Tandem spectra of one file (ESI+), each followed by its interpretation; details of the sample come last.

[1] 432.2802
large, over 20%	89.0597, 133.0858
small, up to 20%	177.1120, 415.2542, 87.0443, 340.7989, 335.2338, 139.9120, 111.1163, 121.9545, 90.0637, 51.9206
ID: Likely Nonaethylene glycol, OCCOCCOCCOCCOCCOCCOCCOCCOCCO (C18H38O10, [M+NH4]+). Class: Organooxygen compounds. It comes off at 2.6 min.
Chance of each structure for C18H38O10 [M+NH4]+: Nonaethylene glycol, OCCOCCOCCOCCOCCOCCOCCOCCOCCO (0.86); something else (0.14)

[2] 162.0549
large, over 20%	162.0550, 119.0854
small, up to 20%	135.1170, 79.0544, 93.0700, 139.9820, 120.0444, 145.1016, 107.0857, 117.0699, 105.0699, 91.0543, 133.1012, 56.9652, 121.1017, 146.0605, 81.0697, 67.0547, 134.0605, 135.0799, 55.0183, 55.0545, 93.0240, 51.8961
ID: Assigned ions: 134.0605 C8H8NO+, 120.0444 C7H6NO+, 91.0543 C7H7+, 79.0544 C6H7+, 55.0183 C3H3O+. Ion formula probably C9H8NO2+. It comes off at 2.7 min.

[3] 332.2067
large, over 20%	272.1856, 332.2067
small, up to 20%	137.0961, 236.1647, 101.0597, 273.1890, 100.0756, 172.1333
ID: Fragments: 272.1856 C14H26NO4+, 137.0961 C9H13O+. C16H30NO6+; most likely C16H29NO6 as [M+H]+. No structure assigned. It comes off at 2.7 min.

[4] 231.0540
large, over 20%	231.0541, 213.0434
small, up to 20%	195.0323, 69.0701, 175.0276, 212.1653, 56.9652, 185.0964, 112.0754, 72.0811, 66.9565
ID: Reads as metal adduct ion. A better scan would help confirm this. It comes off at 2.7 min.

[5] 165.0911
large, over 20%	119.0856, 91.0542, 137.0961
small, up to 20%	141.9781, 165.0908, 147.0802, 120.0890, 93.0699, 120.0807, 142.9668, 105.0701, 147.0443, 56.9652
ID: Fragment formulas: 119.0856 C9H11+, 91.0542 C7H7+. C10H13O2+; most likely C10H12O2 as [M+H]+. No structure assigned. It comes off at 2.7 min.

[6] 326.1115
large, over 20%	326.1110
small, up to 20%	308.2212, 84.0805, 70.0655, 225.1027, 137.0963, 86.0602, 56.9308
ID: Ion formula probably C15H17N3NaO4+. This ion alone may not settle the call. It comes off at 2.7 min.

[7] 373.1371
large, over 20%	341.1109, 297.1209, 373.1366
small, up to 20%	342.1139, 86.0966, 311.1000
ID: C17H22N2NaO6+; most likely C17H22N2O6 as [M+Na]+. No structure assigned. This ion alone may not settle the call. It comes off at 2.7 min.

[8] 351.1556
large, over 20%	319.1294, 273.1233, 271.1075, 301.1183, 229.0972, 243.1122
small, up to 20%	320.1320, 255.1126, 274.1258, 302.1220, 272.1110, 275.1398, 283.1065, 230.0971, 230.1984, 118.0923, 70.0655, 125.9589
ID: C17H23N2O6+; most likely C17H22N2O6 as [M+H]+. No structure assigned. It comes off at 2.7 min.

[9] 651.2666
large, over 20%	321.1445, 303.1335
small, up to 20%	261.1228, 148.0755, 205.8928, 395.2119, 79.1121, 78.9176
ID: Assigned ions: 321.1445 C16H21N2O5+, 303.1335 C16H19N2O4+, 261.1228 C14H17N2O3+. Ion formula probably C33H39N4O10+. It comes off at 2.7 min.

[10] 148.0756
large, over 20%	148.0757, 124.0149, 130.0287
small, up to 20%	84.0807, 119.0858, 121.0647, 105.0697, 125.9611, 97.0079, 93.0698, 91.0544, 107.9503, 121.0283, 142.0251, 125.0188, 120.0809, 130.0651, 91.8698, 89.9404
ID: Ion formula probably C9H10NO+. It comes off at 2.7 min.

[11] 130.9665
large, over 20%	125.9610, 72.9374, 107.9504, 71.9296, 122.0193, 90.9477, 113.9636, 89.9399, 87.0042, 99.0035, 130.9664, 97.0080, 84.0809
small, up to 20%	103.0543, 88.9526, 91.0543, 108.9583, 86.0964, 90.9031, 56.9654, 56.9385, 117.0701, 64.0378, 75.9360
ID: Reads as iron adduct ion (FeC2H5NO2+). It comes off at 2.8 min.

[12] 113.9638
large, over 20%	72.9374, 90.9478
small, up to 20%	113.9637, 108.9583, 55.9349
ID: Reads as iron adduct ion (FeC2H4NO+). It comes off at 2.8 min.

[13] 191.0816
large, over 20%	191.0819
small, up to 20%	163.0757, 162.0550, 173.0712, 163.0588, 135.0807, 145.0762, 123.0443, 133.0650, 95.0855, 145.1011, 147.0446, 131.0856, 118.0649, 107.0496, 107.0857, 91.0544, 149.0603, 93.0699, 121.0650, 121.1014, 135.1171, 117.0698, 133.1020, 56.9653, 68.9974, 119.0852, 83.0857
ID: The ion is C10H11N2O2+. It comes off at 2.8 min.

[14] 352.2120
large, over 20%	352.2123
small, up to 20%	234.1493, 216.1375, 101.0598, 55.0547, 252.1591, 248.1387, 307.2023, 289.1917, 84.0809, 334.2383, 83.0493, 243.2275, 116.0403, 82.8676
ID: Ion formula probably C19H30NO5+. A better scan would help confirm this. It comes off at 2.8 min.

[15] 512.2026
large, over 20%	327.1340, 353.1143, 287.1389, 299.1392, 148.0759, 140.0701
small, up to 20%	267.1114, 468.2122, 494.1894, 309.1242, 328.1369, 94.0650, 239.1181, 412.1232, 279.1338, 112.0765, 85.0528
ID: Ion formula probably C26H30N3O8+. It comes off at 2.9 min.

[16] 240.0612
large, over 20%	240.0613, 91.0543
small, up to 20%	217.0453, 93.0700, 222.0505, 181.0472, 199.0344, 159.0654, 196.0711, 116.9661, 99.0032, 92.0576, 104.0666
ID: Mass differences fit H2O to 222.0505, CO2 to 196.0711. By mass alone: 93.0700 C7H9+, 91.0543 C7H7+. Possible markers: 91.0543 (benzyl or tropylium). It comes off at 2.9 min.

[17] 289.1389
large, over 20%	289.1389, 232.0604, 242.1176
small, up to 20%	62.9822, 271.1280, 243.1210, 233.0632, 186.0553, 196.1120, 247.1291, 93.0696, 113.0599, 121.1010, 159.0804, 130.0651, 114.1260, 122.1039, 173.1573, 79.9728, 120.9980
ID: Mass differences fit H2O to 271.1280. By mass alone: 130.0651 C9H8N+, 121.1010 C9H13+, 113.0599 C6H9O2+, 93.0696 C7H9+. It comes off at 2.9 min.

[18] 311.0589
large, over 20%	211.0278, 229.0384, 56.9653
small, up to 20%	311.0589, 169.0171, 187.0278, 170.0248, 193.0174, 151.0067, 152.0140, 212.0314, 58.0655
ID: Reads as calcium adduct ion (CaC16H15O4+). It comes off at 2.9 min.

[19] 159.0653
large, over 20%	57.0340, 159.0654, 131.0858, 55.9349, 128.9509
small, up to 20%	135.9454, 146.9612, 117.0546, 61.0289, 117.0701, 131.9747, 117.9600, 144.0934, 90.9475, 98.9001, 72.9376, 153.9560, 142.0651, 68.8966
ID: Ion formula probably C7H11O4+. It comes off at 2.9 min.
Chance of each structure: (3-acetyloxy-2-hydroxypropyl) acetate, CC(=O)OCC(O)COC(C)=O as [M+H-H2O]+ (0.26); Glyceryl diacetate, CC(=O)OCC(CO)OC(C)=O as [M+H-H2O]+ (0.25); 2-acetyloxyprop-1-enyl acetate, CC(=O)OC=C(C)OC(C)=O as [M+H]+ (0.05); [(E)-3-acetyloxyprop-2-enyl] acetate, CC(=O)OC=CCOC(C)=O as [M+H]+ (0.03); something else (0.41)

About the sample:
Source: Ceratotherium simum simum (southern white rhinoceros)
MS platform: Q Exactive
Run details: sex: female; extract: methanol-water (1:1); latitude and longitude as deposited: 32.88 N, 117.23 W; setting: zoo; material: feces; method: C18 reverse phase, positive ESI, Q Exactive; health: healthy
Project: SD Zoo - Rhino fecal samples 2019
Keywords: Rhino, fecal
